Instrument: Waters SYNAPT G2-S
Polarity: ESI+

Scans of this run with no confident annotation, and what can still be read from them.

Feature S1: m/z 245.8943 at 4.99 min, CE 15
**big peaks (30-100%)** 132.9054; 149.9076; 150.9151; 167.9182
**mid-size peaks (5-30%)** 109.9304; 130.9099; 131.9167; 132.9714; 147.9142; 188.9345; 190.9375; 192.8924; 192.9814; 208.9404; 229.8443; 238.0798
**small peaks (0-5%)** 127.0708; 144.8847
Reads as inorganic or metal-containing ion. Confidence 0.80.

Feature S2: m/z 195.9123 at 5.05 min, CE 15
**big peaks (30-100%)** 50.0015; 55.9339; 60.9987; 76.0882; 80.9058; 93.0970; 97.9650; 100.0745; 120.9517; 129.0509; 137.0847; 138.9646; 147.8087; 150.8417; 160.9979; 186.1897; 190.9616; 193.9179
Reads as inorganic or metal-containing ion. This scan alone may not settle the call. Confidence 0.74.

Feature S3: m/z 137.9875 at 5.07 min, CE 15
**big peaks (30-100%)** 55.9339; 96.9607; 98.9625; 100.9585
Reads as inorganic or metal-containing ion. Confidence 0.80.

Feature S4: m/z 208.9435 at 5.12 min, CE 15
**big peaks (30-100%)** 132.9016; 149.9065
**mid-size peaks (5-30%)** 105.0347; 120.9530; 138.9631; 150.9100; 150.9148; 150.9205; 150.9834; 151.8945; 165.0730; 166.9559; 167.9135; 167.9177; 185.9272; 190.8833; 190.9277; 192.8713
Reads as inorganic or metal-containing ion. This scan alone may not settle the call. Confidence 0.78.

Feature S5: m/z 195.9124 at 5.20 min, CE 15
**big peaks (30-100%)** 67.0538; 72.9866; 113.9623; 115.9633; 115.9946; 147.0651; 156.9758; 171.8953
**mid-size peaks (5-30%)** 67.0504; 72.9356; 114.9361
Reads as inorganic or metal-containing ion. This scan alone may not settle the call. Confidence 0.78.

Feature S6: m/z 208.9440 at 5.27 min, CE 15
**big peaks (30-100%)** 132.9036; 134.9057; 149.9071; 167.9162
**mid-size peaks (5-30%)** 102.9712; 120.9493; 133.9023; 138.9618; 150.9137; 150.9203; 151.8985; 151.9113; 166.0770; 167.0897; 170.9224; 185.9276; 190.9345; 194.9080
Reads as inorganic or metal-containing ion. This scan alone may not settle the call. Confidence 0.78.

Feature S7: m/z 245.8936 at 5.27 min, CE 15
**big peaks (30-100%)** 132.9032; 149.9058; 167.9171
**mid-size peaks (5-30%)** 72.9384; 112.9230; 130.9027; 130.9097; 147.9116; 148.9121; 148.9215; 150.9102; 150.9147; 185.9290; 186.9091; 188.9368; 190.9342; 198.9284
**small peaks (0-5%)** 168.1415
Reads as inorganic or metal-containing ion. Confidence 0.80.

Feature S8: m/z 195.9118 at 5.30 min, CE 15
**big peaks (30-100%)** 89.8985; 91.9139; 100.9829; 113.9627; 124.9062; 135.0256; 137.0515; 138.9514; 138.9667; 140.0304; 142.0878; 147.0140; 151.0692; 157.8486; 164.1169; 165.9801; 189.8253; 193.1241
Reads as inorganic or metal-containing ion. This scan alone may not settle the call. Confidence 0.78.
